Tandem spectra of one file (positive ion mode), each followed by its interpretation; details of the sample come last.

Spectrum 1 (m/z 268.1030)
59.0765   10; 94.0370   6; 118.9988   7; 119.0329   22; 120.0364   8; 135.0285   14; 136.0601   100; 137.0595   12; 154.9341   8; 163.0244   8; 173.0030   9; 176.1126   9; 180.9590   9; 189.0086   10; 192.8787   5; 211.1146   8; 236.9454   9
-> [M+H]+ of C10H13N5O4; best candidate, uncertain: Adenosine, Nc1ncnc2c1ncn2C1OC(CO)C(O)C1O. This scan alone may not settle the call. It comes off at 0.3 min.
Possible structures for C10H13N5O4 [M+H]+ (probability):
  Adenosine, Nc1ncnc2c1ncn2C1OC(CO)C(O)C1O, p=67%
  other, p=33%
Peak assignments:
  136.0601 C4H10NO4+ (loss of C6H4N4)

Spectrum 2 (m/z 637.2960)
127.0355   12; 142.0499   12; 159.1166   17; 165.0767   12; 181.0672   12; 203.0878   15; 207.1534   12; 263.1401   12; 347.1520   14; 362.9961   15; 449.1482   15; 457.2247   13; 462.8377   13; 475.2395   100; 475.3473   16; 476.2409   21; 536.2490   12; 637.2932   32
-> Small ions: 159.1166 C12H15+, 142.0499 C6H8NO3+. Formula: undetermined. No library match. It comes off at 4.6 min.

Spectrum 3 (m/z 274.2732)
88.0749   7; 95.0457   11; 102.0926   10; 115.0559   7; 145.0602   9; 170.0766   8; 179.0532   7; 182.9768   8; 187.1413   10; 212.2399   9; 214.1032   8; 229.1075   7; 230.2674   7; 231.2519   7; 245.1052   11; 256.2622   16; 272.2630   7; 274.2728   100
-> Tentative composition C16H36NO2+. It comes off at 5.0 min.

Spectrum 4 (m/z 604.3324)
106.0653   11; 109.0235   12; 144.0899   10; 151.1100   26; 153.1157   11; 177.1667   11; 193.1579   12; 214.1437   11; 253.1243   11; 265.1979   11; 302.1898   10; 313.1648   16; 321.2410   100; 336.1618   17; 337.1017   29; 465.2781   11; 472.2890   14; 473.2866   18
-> Precursor loses C5H8O4 to 472.2890. Small ions: 106.0653 C7H8N+. Formula: undetermined. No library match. It comes off at 5.5 min.

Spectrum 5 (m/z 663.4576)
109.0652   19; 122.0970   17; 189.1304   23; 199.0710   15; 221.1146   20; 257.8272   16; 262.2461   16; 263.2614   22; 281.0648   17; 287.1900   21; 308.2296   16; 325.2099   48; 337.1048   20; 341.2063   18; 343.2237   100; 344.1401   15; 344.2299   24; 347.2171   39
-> Small ions: 122.0970 C8H12N+, 109.0652 C7H9O+. Formula: undetermined. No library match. It comes off at 6.3 min.

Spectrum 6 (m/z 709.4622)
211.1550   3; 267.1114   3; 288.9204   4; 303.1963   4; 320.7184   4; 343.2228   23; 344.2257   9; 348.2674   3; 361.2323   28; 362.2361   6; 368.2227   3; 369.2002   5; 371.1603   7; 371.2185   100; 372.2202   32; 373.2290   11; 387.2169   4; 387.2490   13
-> Tentative formulas, best first: C38H65N2O10+, score 0.10. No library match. It comes off at 6.4 min.

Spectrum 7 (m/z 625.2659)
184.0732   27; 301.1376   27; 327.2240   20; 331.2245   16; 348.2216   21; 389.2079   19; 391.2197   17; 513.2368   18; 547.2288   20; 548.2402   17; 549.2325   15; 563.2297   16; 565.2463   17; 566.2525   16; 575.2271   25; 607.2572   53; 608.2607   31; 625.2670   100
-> Precursor loses H2O to 607.2572, C2H4O2 to 565.2463. Formula: undetermined. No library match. It comes off at 6.7 min.

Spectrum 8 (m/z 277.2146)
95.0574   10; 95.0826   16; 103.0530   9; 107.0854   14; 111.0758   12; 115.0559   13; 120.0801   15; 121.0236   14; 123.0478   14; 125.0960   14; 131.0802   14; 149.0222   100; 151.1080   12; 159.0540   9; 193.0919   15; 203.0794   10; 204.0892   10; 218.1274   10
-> Small ions: 107.0854 C8H11+. Formula: undetermined. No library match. It comes off at 6.7 min.

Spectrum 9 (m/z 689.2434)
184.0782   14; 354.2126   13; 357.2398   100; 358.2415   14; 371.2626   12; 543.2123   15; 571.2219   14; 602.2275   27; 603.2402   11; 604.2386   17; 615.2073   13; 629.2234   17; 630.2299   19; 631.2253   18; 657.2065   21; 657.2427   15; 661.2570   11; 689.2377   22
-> Precursor loses C2H4O2 to 629.2234. Formula: undetermined. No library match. It comes off at 7.0 min.

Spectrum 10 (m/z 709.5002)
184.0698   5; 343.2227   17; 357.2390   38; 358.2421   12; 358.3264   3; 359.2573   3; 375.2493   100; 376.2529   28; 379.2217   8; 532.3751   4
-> Tentative composition C42H70NaO7+. It comes off at 7.3 min.
Peak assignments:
  343.2227 C20H32NaO3+
  357.2390 C21H34NaO3+
  375.2493 C21H36NaO4+

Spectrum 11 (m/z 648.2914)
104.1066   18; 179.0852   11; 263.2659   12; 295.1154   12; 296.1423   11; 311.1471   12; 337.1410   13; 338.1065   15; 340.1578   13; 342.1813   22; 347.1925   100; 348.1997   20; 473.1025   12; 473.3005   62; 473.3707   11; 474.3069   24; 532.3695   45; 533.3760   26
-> Small ions: 104.1066 C5H14NO+. Commonly read as 104.1066 (choline), though other structures fit. Formula: undetermined. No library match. It comes off at 7.4 min.

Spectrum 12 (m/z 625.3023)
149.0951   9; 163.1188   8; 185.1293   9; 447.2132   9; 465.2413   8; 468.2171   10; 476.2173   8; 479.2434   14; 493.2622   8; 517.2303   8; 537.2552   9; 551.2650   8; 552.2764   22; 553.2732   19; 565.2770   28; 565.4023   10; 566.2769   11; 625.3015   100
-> Precursor loses C5H8O4 to 493.2622, C6H10O4 to 479.2434. Formula: undetermined. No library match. It comes off at 7.5 min.

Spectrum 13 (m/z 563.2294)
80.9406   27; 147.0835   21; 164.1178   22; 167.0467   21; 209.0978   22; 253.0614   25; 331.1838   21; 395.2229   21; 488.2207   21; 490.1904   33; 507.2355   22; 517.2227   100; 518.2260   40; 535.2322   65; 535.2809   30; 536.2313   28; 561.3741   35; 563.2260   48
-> Precursor loses CH2O2 to 517.2227. Small ions: 164.1178 C9H14N3+. Formula: undetermined. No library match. It comes off at 7.6 min.

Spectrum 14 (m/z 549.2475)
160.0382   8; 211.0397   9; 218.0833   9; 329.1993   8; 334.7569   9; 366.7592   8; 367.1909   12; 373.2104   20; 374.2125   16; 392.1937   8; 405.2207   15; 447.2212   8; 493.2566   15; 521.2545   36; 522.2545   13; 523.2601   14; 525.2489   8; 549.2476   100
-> Precursor loses CO to 521.2545. Formula: undetermined. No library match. It comes off at 7.7 min.

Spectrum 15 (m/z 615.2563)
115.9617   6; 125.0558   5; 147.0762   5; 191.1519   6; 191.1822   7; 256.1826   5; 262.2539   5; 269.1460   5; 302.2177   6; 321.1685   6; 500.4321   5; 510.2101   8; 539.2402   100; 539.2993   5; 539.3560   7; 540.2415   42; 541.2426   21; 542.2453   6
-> Tentative composition C35H36N4NaO5+. This ion alone may not settle the call. It comes off at 8.1 min.
Peak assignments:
  125.0558 C2H9N2O4+
  147.0762 C5H11N2O3+
  191.1519 C10H20N2Na+
  269.1460 C11H22N2NaO4+
  539.2402 C33H32N4NaO2+ (loss of C2H4O3)

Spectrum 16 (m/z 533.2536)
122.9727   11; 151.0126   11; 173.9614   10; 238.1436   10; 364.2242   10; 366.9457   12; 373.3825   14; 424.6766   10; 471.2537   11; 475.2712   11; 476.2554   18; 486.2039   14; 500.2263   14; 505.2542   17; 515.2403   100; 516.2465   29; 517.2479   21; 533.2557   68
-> Tentative composition C33H33N4O3+. This scan alone may not settle the call. It comes off at 8.1 min.

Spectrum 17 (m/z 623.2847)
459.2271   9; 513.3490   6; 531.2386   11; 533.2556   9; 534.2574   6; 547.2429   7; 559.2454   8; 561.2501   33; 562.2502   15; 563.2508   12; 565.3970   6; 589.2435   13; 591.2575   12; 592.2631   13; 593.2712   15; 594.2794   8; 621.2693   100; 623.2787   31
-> Tentative composition C36H39N4O6+. This scan alone may not settle the call. It comes off at 8.2 min.

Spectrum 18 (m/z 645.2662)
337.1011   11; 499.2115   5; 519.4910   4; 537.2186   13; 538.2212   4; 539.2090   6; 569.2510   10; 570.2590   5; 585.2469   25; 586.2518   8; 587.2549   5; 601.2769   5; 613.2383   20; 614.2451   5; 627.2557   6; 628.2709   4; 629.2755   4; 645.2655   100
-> Tentative composition C35H42NaO10+. It comes off at 8.6 min.
Peak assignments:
  539.2090 C33H31O7+ (loss of C2H11NaO3)
  585.2469 C33H38NaO8+ (loss of C2H4O2)
  601.2769 C34H42NaO8+ (loss of CO2)
  613.2383 C34H38NaO9+ (loss of CH4O)
  627.2557 C35H40NaO9+ (loss of H2O)
  645.2655 C35H42NaO10+ precursor

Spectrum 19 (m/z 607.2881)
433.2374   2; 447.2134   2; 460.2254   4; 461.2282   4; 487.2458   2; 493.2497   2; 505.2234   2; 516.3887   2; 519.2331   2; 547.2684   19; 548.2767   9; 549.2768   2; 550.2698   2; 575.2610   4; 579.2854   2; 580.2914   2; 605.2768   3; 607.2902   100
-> Tentative composition C33H44NaO9+. It comes off at 8.8 min.
Peak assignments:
  433.2374 C28H33O4+ (loss of C5H11NaO5)
  447.2134 C26H32NaO5+ (loss of C7H12O4)
  461.2282 C27H34NaO5+ (loss of C6H10O4)
  505.2234 C30H33O7+ (loss of C3H11NaO2)
  519.2331 C29H36NaO7+ (loss of C4H8O2)
  575.2610 C32H40NaO8+ (loss of CH4O)
  607.2902 C33H44NaO9+ precursor

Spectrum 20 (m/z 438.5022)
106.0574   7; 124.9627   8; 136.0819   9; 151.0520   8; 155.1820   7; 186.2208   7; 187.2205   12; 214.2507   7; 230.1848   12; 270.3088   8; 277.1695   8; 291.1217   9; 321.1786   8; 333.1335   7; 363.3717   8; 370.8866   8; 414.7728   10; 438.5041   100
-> Tentative composition C30H64N+. This scan alone may not settle the call. It comes off at 8.9 min.

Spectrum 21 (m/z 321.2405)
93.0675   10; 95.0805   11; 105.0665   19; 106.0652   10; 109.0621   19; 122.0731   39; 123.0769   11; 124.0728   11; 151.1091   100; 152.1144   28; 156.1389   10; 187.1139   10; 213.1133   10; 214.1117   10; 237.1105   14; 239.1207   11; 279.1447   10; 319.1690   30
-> Small ions: 156.1389 C9H18NO+, 106.0652 C7H8N+. Formula: undetermined. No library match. It comes off at 8.9 min.

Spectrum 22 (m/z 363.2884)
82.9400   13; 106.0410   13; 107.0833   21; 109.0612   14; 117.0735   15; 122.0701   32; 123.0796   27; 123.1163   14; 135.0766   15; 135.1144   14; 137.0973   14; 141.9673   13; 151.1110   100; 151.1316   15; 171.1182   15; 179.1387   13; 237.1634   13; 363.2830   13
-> Tentative composition C23H39O3+. Some main peaks are unassigned, so the spectrum may be mixed. It comes off at 9.4 min.

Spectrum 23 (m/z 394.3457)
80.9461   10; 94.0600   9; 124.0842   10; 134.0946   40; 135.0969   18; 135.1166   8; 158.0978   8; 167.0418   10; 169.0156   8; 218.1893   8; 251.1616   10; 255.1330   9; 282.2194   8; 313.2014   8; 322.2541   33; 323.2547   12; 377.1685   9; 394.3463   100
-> Tentative composition C28H44N+. It comes off at 9.8 min.

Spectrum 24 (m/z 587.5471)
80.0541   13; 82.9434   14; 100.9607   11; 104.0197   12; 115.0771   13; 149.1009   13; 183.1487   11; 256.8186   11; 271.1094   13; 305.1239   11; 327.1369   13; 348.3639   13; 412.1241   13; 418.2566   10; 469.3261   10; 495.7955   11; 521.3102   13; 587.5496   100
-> Tentative composition C36H72N2NaO2+. This ion alone may not settle the call. It comes off at 10.5 min.

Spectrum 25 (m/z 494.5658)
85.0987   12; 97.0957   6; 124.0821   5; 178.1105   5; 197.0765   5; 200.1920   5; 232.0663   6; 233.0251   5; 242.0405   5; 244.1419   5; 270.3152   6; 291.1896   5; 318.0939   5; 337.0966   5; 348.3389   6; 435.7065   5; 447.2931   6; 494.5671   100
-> Tentative composition C34H72N+. It comes off at 10.6 min.

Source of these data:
Species named by the depositors: Porites
Mass spectrometer: maXis
Method: maXis QTOF
Data set: Coral Interface Metabolomics
